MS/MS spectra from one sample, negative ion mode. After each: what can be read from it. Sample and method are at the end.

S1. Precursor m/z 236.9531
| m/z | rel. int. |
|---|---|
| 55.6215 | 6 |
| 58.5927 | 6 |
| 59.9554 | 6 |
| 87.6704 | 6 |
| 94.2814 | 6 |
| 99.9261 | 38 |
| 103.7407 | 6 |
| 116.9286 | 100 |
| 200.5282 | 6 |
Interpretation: Likely inorganic or metal-containing ion. This scan alone may not settle the call. Estimated probability 0.78. tR 13.8 min. Collision energy 77.

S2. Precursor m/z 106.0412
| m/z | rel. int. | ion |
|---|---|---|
| 65.0149 | 49 | C3HN2- (C2H3N lost) |
| 87.6863 | 39 |  |
| 106.0414 | 100 | C5H4N3- precursor |
Interpretation: C5H4N3-; most likely C5H5N3 as [M-H]-. No structure assigned. This scan alone may not settle the call. Estimated probability 0.84. tR 13.8 min. Collision energy 77.

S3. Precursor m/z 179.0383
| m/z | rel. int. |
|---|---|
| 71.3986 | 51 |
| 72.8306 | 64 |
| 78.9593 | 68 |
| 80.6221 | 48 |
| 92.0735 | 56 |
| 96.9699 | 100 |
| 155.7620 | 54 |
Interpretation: Ion formula probably C6H11O4S-. This scan alone may not settle the call. Much of the strong signal is not assigned to this ion. tR 13.8 min. Collision energy 77.

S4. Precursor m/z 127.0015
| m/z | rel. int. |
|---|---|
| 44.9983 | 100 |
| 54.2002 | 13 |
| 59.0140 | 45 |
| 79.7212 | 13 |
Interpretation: Probably not a sample metabolite as such: salt cluster ion, C3H4O4Na-. Estimated probability 0.97. tR 13.8 min. Collision energy 77.

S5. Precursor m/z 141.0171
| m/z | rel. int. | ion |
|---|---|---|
| 59.0140 | 100 | C2H3O2- (C2H3NaO2 lost) |
Interpretation: Ion formula probably C4H6NaO4-. Another ion of the same compound would help confirm this. Estimated probability 0.85. tR 13.8 min. Collision energy 77.

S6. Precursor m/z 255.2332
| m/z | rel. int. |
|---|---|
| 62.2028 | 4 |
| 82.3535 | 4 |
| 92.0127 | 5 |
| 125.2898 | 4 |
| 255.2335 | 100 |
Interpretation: The ion is C16H31O2-. This scan alone may not settle the call. tR 13.8 min. Collision energy 77.

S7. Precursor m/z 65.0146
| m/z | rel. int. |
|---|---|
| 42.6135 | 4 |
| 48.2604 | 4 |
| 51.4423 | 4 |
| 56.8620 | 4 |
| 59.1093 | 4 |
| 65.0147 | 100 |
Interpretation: The ion is C3HN2-. This scan alone may not settle the call. tR 13.8 min. Collision energy 77.

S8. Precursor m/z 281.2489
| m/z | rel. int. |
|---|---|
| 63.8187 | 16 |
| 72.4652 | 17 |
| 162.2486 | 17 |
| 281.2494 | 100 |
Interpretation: The ion is C18H33O2-. This scan alone may not settle the call. tR 13.8 min. Collision energy 77.

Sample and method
Sample origin: Escherichia coli
Instrument: Thermo Orbitrap Exploris 240
Sample: dose: 4x MIC; time: 4 h; strain: clinical isolate; material: bacterial cell pellet
Study: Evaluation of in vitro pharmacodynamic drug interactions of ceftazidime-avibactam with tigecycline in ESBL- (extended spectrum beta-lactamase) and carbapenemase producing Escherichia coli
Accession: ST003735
